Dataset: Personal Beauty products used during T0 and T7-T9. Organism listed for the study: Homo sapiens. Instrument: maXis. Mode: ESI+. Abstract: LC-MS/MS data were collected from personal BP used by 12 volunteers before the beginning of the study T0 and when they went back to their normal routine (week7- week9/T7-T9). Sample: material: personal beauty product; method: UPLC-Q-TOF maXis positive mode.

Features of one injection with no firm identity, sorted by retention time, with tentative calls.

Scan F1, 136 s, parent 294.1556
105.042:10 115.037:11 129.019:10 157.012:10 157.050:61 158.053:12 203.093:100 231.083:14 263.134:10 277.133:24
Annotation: Tentatively Triethyl citrate, CCOC(=O)CC(O)(CC(=O)OCC)C(=O)OCC (C12H20O7, [M+NH4]+). Estimated probability 0.56.
Ranked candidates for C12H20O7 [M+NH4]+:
Triethyl citrate, CCOC(=O)CC(O)(CC(=O)OCC)C(=O)OCC, p=56%
none of these, p=44%

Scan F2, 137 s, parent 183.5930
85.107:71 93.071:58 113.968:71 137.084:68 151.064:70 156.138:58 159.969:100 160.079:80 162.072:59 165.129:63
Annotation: Unassigned.

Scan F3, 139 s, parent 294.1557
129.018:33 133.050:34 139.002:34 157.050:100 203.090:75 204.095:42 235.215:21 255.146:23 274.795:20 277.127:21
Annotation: Assigned ions: 203.090 C9H15O5+, 157.050 C7H9O4+, 133.050 C5H9O4+, 129.018 C5H5O4+. Tentatively Triethyl citrate, CCOC(=O)CC(O)(CC(=O)OCC)C(=O)OCC (C12H20O7, [M+NH4]+).

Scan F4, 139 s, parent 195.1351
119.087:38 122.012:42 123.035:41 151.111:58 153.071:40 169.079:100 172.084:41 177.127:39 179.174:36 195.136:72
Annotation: Unknown.

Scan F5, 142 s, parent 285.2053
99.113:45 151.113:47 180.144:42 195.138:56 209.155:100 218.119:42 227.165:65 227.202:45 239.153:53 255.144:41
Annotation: Best ion formula, uncertain: C16H29O4+. Some main peaks are unassigned, so the spectrum may be mixed.

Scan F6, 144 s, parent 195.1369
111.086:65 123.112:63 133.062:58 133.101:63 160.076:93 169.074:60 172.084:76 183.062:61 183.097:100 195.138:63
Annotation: Fragments with one fitting formula: 133.101 C10H13+.

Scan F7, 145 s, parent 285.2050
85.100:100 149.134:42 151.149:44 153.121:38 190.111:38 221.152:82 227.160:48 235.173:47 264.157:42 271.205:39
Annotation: Fragments with one fitting formula: 151.149 C11H19+, 149.134 C11H17+, 85.100 C6H13+.

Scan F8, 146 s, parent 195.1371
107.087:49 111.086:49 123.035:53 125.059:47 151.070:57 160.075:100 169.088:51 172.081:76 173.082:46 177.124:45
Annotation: Best ion formula, uncertain: C12H19O2+. A better scan would help confirm this. Some main peaks are unassigned, so the spectrum may be mixed.

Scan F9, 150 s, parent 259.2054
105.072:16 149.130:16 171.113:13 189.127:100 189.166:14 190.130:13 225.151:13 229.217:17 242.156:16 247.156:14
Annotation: Best ion formula, uncertain: C18H27O+. Some main peaks are unassigned, so the spectrum may be mixed.

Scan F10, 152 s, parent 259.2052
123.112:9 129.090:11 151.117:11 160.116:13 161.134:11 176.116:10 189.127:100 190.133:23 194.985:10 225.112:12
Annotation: Best ion formula, uncertain: C18H27O+. Class: Tetralins. Estimated probability 0.59.
Ranked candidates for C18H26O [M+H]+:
Versalide, CCc1cc2c(cc1C(C)=O)C(C)(C)CCC2(C)C, p=38%
traseolide, CC(=O)c1cc2c(cc1C)C(C)(C)C(C)C2C(C)C, p=3%
none of these, p=59%

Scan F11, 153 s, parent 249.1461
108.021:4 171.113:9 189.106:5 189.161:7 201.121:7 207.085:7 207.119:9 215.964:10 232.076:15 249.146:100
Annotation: Composition C13H22NaO3+; not identified further. This ion alone may not settle the call.

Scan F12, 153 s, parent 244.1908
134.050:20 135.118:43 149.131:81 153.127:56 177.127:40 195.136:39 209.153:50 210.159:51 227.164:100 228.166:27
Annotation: Composition C13H26NO3+; not identified further. Some main peaks are unassigned, so the spectrum may be mixed.

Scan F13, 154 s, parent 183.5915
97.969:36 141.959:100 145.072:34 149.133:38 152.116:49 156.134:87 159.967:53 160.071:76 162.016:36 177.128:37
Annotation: Unassigned.

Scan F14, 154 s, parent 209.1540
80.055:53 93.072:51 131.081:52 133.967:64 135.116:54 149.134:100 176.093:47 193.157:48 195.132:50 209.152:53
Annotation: Peaks explained: 149.134 C11H17+, 135.116 C10H15+. Best ion formula, uncertain: C13H21O2+. Some main peaks are unassigned, so the spectrum may be mixed.

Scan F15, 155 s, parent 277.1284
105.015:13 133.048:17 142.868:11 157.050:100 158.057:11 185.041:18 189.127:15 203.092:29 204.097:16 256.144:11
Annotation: Fragment formulas: 203.092 C9H15O5+, 157.050 C7H9O4+, 133.048 C5H9O4+. Tentatively Triethyl citrate, CCOC(=O)CC(O)(CC(=O)OCC)C(=O)OCC (C12H20O7, [M+H]+). Class: Carboxylic acids and derivatives. Estimated probability 0.62.
Ranked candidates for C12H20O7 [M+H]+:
Triethyl citrate, CCOC(=O)CC(O)(CC(=O)OCC)C(=O)OCC, p=62%
none of these, p=38%

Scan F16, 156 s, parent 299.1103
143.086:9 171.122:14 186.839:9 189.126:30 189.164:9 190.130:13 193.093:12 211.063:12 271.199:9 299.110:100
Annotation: Composition C12H20NaO7+; not identified further. This ion alone may not settle the call.

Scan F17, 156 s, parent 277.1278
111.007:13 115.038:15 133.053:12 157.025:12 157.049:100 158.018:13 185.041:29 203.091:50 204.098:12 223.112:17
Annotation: Tentatively Triethyl citrate, CCOC(=O)CC(O)(CC(=O)OCC)C(=O)OCC (C12H20O7, [M+H]+). Class: Carboxylic acids and derivatives. Estimated probability 0.62.
Ranked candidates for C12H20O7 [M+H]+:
Triethyl citrate, CCOC(=O)CC(O)(CC(=O)OCC)C(=O)OCC, p=62%
none of these, p=38%

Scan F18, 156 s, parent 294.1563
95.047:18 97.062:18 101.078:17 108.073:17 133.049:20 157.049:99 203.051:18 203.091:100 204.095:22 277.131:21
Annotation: Best ion formula, uncertain: C12H24NO7+. This ion alone may not settle the call.

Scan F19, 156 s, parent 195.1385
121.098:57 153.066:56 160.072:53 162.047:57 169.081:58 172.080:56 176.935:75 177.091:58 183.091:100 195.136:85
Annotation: Best ion formula, uncertain: C12H19O2+. Some main peaks are unassigned, so the spectrum may be mixed.

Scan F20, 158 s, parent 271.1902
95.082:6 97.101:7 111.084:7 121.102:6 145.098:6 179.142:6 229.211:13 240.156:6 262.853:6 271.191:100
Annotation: Best ion formula, uncertain: C15H27O4+. This ion alone may not settle the call.

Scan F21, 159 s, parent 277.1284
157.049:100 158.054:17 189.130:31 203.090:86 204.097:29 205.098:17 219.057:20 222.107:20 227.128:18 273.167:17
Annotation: Tentatively Triethyl citrate, CCOC(=O)CC(O)(CC(=O)OCC)C(=O)OCC (C12H20O7, [M+H]+). Some main peaks are unassigned, so the spectrum may be mixed.

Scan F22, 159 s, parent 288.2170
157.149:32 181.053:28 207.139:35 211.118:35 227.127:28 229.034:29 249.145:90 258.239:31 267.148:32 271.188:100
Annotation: Peaks explained: 271.188 C15H27O4+, 207.139 C13H19O2+. Best ion formula, uncertain: C15H30NO4+. Some main peaks are unassigned, so the spectrum may be mixed.

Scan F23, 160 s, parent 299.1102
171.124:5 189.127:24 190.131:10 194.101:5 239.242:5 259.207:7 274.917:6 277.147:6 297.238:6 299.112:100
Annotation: Composition C12H20NaO7+; not identified further. This ion alone may not settle the call.

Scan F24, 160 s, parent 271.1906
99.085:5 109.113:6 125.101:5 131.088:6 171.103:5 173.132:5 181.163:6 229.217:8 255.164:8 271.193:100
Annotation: Best ion formula, uncertain: C15H27O4+.

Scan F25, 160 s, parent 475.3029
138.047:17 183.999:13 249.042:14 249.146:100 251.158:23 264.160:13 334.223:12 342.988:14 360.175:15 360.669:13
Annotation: Best ion formula, uncertain: C26H44NaO6+. This ion alone may not settle the call. Some main peaks are unassigned, so the spectrum may be mixed.

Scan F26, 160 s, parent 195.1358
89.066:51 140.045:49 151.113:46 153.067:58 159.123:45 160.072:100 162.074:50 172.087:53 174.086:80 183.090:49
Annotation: Best ion formula, uncertain: C10H20NaO2+. This ion alone may not settle the call. Some main peaks are unassigned, so the spectrum may be mixed.

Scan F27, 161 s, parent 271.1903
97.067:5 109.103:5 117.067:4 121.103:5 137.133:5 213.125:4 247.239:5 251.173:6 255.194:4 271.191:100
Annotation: Main product ions: 137.133 C10H17+, 109.103 C8H13+. Best ion formula, uncertain: C15H27O4+.

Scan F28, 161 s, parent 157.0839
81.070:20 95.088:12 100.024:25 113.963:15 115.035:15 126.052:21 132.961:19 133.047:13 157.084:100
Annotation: Best ion formula, uncertain: C6H14NaO3+. This ion alone may not settle the call.

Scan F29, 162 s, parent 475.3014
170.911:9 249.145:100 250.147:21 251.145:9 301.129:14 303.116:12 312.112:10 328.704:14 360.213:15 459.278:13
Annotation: Best ion formula, uncertain: C26H44NaO6+. This ion alone may not settle the call. Estimated probability 0.58.

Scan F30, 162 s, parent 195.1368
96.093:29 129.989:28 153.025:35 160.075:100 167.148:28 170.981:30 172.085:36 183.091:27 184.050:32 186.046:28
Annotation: Best ion formula, uncertain: C12H19O2+. A better scan would help confirm this. Some main peaks are unassigned, so the spectrum may be mixed.
